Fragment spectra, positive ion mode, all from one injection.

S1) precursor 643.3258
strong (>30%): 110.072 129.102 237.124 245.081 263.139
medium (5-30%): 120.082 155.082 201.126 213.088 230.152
No annotation. Eluted at 4.3 min.

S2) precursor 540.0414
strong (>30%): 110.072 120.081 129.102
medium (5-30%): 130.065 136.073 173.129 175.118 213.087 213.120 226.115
Fragments with one fitting formula: 130.065 C9H8N+. Often a marker: 130.065 (indole methylene); isomers are possible. Eluted at 4.3 min.

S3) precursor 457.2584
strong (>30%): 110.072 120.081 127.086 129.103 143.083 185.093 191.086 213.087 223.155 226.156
Unassigned. Eluted at 4.3 min.

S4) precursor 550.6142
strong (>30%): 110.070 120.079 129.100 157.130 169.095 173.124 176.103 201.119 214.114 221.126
No confident match or formula. Eluted at 4.8 min.

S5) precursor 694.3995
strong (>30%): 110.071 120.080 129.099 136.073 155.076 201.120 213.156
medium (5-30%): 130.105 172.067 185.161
Unassigned. Eluted at 4.9 min.

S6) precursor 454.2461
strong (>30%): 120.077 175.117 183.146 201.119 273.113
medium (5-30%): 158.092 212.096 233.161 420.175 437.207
Unassigned. Eluted at 4.9 min.

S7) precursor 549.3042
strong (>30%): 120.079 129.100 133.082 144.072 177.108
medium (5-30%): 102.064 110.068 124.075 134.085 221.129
No confident match or formula. Eluted at 4.9 min.

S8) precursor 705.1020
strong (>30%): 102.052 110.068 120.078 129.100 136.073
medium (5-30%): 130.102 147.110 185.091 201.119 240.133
Unassigned. Eluted at 4.9 min.

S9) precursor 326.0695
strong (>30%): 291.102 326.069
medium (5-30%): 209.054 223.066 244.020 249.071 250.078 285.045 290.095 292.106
Neutral losses: HCl to 290.095. Ranked ion formulas (unconfirmed): C14H17ClN3O2S+ (score 0.18, explains 69%). Eluted at 5.0 min.

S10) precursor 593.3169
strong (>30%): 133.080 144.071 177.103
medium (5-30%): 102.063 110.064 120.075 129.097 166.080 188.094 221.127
Tentative composition C26H50NaO13+. Another ion of the same compound would help confirm this. Some main peaks are unassigned, so the spectrum may be mixed. Eluted at 5.0 min.

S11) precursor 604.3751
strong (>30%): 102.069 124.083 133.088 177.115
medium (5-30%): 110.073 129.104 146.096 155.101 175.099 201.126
Fragments with one fitting formula: 146.096 C10H12N+. Eluted at 5.1 min.

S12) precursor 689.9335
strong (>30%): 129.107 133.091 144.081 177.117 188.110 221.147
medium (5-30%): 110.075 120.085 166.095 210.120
Fragments with one fitting formula: 144.081 C10H10N+. Eluted at 5.2 min.

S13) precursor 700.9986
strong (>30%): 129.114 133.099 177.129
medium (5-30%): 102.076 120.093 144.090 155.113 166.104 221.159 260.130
Unassigned. Eluted at 5.2 min.

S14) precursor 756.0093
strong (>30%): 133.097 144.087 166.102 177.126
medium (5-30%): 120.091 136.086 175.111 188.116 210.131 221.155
Fragments with one fitting formula: 133.097 C5H13N2O2+. Eluted at 5.3 min.

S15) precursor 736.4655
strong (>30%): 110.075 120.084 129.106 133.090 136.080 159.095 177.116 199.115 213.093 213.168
Unknown. Eluted at 5.4 min.

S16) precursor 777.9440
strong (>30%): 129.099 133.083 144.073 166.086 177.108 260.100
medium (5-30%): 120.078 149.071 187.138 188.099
Not annotated. Eluted at 5.4 min.

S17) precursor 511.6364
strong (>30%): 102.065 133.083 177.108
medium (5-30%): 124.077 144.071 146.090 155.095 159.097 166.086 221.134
Fragments with one fitting formula: 102.065 C3H8N3O+. Eluted at 5.4 min.

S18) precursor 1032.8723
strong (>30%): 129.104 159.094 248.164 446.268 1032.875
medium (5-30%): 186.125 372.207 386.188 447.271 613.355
No confident match or formula. Eluted at 5.4 min.

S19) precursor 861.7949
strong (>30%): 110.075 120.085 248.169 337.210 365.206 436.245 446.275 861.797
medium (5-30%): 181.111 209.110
No annotation. Eluted at 5.5 min.

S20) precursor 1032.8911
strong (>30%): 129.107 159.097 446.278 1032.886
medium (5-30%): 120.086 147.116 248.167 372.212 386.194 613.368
Tentative composition C67H118NO6+. Eluted at 5.5 min.

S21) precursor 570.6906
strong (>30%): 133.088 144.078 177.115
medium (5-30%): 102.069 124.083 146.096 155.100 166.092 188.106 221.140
Fragments with one fitting formula: 146.096 C10H12N+. Eluted at 5.5 min.

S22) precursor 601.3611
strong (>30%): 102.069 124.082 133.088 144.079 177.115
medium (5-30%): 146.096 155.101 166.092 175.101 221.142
Fragments with one fitting formula: 146.096 C10H12N+. Eluted at 5.6 min.

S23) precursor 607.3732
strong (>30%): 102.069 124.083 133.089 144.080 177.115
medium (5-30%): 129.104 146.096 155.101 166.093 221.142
No annotation. Eluted at 5.6 min.

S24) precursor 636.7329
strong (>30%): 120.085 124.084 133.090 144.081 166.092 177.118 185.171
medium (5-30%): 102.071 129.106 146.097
Fragments with one fitting formula: 146.097 C10H12N+, 144.081 C10H10N+. Eluted at 5.6 min.

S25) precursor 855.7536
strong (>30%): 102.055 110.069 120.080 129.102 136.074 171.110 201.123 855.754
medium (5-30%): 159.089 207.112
Fragments with one fitting formula: 102.055 C4H8NO2+. Eluted at 5.7 min.

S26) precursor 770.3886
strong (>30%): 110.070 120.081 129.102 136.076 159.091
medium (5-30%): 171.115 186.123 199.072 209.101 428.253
Unassigned. Eluted at 5.8 min.

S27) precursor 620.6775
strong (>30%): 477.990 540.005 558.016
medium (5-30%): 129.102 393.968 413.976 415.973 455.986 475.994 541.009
Reads as inorganic or metal-containing ion. A better scan would help confirm this. Eluted at 5.8 min.

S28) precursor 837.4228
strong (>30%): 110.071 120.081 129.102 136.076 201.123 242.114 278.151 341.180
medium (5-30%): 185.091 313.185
Unassigned. Eluted at 5.8 min.

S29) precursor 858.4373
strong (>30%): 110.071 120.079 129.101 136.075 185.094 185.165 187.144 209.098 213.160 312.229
Unassigned. Eluted at 5.8 min.

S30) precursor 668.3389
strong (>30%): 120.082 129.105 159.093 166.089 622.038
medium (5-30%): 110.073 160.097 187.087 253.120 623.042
No annotation. Eluted at 5.8 min.

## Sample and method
Species: Homo sapiens
Instrument: maXis
Material: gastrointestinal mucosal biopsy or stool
Method: aqueous extract, maXis
Data set: Human dataset
Tags: Human, Gastrointestinal tract
MassIVE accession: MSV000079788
